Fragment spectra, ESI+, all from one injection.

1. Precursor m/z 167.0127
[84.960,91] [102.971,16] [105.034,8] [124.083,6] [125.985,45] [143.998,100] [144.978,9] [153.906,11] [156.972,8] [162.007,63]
Likely inorganic or metal-containing ion. Confidence 0.80. Retention time: 5.0 min.

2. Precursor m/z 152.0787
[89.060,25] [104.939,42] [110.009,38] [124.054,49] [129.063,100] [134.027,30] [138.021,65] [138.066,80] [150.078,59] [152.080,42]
Unassigned. Retention time: 5.1 min.

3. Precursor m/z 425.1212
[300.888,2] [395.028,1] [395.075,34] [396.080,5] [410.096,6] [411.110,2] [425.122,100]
C21H22NaO8+; most likely C21H22O8 as [M+Na]+. No structure assigned. This scan alone may not settle the call. Confidence 0.82. Retention time: 5.2 min.
Peaks: 425.122 C21H22NaO8+ (precursor); 395.075 C19H16NaO8+ (loss of C2H6)

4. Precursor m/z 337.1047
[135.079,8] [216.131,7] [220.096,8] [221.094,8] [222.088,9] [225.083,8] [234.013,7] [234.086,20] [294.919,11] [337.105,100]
Ion formula C18H18NaO5+; adduct and structure open. Another ion of the same compound would help confirm this. Retention time: 5.3 min.

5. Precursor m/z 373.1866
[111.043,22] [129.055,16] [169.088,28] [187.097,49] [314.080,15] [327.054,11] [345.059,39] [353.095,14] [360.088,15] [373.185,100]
Ion formula C18H29O8+; adduct and structure open. This scan alone may not settle the call. Retention time: 5.2 min.

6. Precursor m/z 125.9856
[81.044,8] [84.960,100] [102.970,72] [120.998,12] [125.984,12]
Reads as calcium adduct ion (CaC3H4NO2+). This scan alone may not settle the call. Confidence 0.88. Retention time: 5.1 min.

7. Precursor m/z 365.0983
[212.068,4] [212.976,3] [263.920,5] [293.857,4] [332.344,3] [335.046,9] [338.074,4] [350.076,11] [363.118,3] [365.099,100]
Best ion formula, uncertain: C19H18NaO6+. Retention time: 5.3 min.

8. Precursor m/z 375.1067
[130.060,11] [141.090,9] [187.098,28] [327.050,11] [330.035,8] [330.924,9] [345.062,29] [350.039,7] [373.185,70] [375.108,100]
Best ion formula, uncertain: C19H19O8+. Retention time: 5.3 min.

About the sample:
Organism: Citrus sinensis
Instrument: maXis 4G
Study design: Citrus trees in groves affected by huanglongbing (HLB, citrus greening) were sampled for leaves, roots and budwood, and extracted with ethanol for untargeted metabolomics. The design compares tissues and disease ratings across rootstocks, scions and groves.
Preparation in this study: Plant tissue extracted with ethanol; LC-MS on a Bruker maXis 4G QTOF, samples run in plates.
Hlb disease rating: 3
Strain: Parson Brown
Genotype: rootstock: Sour Orange
Material: Budwood
Health: Sick
Title: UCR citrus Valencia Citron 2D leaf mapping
